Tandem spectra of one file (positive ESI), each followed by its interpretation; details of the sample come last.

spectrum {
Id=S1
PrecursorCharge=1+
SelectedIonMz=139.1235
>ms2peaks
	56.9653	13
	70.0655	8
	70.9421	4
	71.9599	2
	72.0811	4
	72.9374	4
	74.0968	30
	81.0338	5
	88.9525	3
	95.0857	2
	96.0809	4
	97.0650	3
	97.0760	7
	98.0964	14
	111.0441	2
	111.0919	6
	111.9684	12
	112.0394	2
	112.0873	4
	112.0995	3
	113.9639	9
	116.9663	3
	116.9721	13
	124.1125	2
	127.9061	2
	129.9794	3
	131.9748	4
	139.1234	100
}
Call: Ion formula probably C8H15N2+. This spectrum alone may not be enough to confirm it. Retention time: 3.3 min.
Peak assignments: 139.1234 = precursor | 111.0919 = C6H11N2+ | 98.0964 = C6H12N+ | 97.0760 = C5H9N2+ | 96.0809 = C6H10N+ | 95.0857 = C7H11+ | 74.0968 = C4H12N+ | 72.0811 = C4H10N+ | 70.0655 = C4H8N+

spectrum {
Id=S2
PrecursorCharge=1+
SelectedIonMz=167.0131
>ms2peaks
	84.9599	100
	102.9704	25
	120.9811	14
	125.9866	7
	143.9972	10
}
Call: Reads as inorganic or metal-containing ion. Retention time: 3.1 min.

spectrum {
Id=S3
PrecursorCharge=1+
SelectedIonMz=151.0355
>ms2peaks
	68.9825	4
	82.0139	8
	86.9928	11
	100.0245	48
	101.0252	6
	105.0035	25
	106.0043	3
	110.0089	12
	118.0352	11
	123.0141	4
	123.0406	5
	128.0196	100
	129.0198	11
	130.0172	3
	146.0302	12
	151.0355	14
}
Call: Likely magnesium adduct ion: MgC5H7N2O2+. Retention time: 3.2 min.

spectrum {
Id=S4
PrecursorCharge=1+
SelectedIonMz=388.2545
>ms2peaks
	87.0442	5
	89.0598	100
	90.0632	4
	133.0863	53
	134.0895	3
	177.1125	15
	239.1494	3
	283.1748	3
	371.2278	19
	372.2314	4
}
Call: Likely Octaethylene glycol, OCCOCCOCCOCCOCCOCCOCCOCCO (C16H34O9, [M+NH4]+). Class: Organooxygen compounds. Retention time: 3.1 min.
Possible structures for C16H34O9 [M+NH4]+ (probability): Octaethylene glycol, OCCOCCOCCOCCOCCOCCOCCOCCO (0.90) | other (0.10)
Peak assignments: 371.2278 = C16H35O9+ | 177.1125 = C8H17O4+ (piece *CCOCCOCCOCCO) | 133.0863 = C6H13O3+ (piece *CCOCCOCCO) | 89.0598 = C4H9O2+ (piece *CCOCCO) | 87.0442 = C4H7O2+

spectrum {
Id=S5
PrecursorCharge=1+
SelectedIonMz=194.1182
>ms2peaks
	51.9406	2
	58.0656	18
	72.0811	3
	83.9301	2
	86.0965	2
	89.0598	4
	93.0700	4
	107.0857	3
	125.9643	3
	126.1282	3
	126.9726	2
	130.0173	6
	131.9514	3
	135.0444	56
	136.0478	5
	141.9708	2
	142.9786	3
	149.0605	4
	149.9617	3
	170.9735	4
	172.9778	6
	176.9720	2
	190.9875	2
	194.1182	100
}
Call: Ion formula probably C11H16NO2+. Retention time: 3.3 min.
Possible structures for C11H16NO2 [M]+ (probability): (3-carboxyphenyl)methyl-trimethylazanium, C[N+](C)(C)Cc1cccc(C(=O)O)c1 (0.47) | (4-carboxyphenyl)methyl-trimethylazanium, C[N+](C)(C)Cc1ccc(C(=O)O)cc1 (0.05) | other (0.48)
Peak assignments: 194.1182 = precursor | 149.0605 = C9H9O2+ | 135.0444 = C8H7O2+ | 107.0857 = C8H11+ | 93.0700 = C7H9+ | 72.0811 = C4H10N+ | 58.0656 = C3H8N+

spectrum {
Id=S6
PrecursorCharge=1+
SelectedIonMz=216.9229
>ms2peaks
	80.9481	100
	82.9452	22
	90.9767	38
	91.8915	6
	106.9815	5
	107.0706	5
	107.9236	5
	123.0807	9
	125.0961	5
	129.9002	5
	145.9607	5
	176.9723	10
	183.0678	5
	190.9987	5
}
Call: Likely salt cluster ion: C2O2ClF3Na3+. Retention time: 3.5 min.

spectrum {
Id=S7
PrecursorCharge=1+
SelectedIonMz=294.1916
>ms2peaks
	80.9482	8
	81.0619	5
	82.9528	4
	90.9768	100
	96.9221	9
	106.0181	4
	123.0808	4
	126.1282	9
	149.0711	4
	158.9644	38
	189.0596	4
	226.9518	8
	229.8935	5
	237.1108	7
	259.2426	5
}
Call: Reads as inorganic or metal-containing ion. Retention time: 3.4 min.

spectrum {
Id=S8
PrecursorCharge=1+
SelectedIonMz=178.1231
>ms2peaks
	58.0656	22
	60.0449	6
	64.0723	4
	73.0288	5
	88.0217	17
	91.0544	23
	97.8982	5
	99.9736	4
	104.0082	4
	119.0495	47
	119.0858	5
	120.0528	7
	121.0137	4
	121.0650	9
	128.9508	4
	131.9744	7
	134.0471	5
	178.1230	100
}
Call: Ion formula C11H16NO+; adduct and structure open. This scan alone may not settle the call. Retention time: 3.4 min.
Possible structures for C11H16NO [M]+ (probability): (2-formylphenyl)methyl-trimethylazanium, C[N+](C)(C)Cc1ccccc1C=O (0.17) | [(E)-2-(4-hydroxyphenyl)ethenyl]-trimethylazanium, C[N+](C)(C)C=Cc1ccc(O)cc1 (0.08) | (3-formylphenyl)methyl-trimethylazanium, C[N+](C)(C)Cc1cccc(C=O)c1 (0.04) | trimethyl(phenacyl)azanium, C[N+](C)(C)CC(=O)c1ccccc1 (0.04) | other (0.67)
Peak assignments: 178.1230 = precursor | 121.0650 = C8H9O+ | 119.0858 = C9H11+ | 119.0495 = C8H7O+ | 91.0544 = C7H7+ | 60.0449 = C2H6NO+ | 58.0656 = C3H8N+

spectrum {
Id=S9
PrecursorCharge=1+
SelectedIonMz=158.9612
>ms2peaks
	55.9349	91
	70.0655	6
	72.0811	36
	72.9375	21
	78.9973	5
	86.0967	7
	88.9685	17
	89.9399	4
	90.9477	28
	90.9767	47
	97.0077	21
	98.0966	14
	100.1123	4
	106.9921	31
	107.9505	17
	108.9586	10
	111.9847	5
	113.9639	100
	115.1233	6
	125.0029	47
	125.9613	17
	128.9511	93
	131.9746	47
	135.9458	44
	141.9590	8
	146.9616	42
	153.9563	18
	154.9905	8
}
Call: Reads as inorganic or metal-containing ion. Retention time: 3.3 min.

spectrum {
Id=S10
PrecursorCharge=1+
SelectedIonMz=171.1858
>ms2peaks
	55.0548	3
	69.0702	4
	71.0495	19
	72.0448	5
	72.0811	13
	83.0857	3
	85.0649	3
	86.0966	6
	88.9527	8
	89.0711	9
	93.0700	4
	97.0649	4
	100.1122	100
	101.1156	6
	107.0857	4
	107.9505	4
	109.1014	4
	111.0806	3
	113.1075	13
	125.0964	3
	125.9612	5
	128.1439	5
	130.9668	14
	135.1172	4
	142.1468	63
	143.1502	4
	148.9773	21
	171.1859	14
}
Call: Likely formula C10H22N2 ([M+H]+, ion C10H23N2+). Retention time: 3.2 min.
Possible structures for C10H22N2 [M+H]+ (probability): N,N,N',N'-tetraethylethene-1,2-diamine, CCN(C=CN(CC)CC)CC (0.15) | other (0.85)
Peak assignments: 171.1859 = precursor | 128.1439 = C8H18N+ | 113.1075 = C6H13N2+ | 100.1122 = C6H14N+ | 86.0966 = C5H12N+ | 72.0811 = C4H10N+

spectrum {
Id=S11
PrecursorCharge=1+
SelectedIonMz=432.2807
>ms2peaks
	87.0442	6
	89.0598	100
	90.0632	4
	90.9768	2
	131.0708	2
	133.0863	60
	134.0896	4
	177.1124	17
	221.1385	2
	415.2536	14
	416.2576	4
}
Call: Likely Nonaethylene glycol, OCCOCCOCCOCCOCCOCCOCCOCCOCCO (C18H38O10, [M+NH4]+). Class: Organooxygen compounds. Retention time: 3.2 min.
Possible structures for C18H38O10 [M+NH4]+ (probability): Nonaethylene glycol, OCCOCCOCCOCCOCCOCCOCCOCCOCCO (0.87) | other (0.13)
Peak assignments: 415.2536 = C18H39O10+ | 177.1124 = C8H17O4+ (piece *CCOCCOCCOCCO) | 133.0863 = C6H13O3+ (piece *CCOCCOCCO) | 89.0598 = C4H9O2+ (piece *CCOCCO) | 87.0442 = C4H7O2+

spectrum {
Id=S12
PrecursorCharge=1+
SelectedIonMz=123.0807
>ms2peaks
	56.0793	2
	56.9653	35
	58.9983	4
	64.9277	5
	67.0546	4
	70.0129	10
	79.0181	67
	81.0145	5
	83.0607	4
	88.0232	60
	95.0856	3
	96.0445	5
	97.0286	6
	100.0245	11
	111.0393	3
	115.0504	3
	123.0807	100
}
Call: Likely formula C8H10O ([M+H]+, ion C8H11O+). Retention time: 3.1 min.

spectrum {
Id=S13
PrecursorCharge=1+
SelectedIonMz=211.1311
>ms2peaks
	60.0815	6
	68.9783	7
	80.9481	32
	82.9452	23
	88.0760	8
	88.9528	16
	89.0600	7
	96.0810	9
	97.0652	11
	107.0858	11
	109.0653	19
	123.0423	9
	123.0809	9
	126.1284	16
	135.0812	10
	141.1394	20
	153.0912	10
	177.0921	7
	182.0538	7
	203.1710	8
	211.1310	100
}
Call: Ion formula C10H20NaO3+; adduct and structure open. This ion alone may not settle the call. Retention time: 3.3 min.

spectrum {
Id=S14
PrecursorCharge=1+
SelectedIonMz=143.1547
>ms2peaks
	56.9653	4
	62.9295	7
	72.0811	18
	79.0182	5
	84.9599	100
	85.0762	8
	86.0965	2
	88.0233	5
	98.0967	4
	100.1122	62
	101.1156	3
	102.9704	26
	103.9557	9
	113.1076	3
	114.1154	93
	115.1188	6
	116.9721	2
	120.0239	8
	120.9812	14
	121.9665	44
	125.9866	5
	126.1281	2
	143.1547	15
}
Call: Likely formula C8H18N2 ([M+H]+, ion C8H19N2+). Retention time: 3.3 min.

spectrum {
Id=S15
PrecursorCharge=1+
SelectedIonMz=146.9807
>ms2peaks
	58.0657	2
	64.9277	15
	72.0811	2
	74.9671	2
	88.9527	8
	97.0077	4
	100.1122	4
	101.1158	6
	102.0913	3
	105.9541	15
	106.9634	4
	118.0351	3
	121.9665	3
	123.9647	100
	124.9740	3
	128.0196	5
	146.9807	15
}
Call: Reads as inorganic or metal-containing ion. Retention time: 3.2 min.

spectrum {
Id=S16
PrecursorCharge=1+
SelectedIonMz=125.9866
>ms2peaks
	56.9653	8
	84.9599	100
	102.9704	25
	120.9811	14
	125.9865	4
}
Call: Likely calcium adduct ion: CaC3H4NO2+. Retention time: 3.4 min.

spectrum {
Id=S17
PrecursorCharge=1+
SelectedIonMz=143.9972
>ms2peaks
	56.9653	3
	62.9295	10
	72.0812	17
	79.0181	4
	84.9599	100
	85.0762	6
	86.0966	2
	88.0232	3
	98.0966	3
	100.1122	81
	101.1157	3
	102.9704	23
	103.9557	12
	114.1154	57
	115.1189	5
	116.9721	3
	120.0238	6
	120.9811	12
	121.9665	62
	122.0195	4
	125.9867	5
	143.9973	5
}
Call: Unknown. Retention time: 3.2 min.

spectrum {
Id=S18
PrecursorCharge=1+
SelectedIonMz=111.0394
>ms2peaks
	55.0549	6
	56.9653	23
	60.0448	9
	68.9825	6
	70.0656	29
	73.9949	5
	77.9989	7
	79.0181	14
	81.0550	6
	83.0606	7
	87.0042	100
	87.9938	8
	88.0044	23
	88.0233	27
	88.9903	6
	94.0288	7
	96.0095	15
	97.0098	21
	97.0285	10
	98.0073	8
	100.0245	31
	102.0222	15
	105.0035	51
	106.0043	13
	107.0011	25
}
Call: Fragments with one fitting formula: 60.0448 C2H6NO+. Retention time: 3.1 min.

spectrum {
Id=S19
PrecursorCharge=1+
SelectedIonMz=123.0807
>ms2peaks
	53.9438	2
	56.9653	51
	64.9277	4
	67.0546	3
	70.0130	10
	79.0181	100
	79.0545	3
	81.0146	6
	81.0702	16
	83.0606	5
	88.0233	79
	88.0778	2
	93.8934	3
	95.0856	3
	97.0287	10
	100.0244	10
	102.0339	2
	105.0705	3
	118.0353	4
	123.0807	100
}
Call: Likely formula C8H10O ([M+H]+, ion C8H11O+). Retention time: 3.4 min.

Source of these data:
MS platform: Q Exactive
Run details: run type: blank
Dataset: Nicotine Feeding Response Metabolomics
Keywords: nicotine, untargetted metabolomics
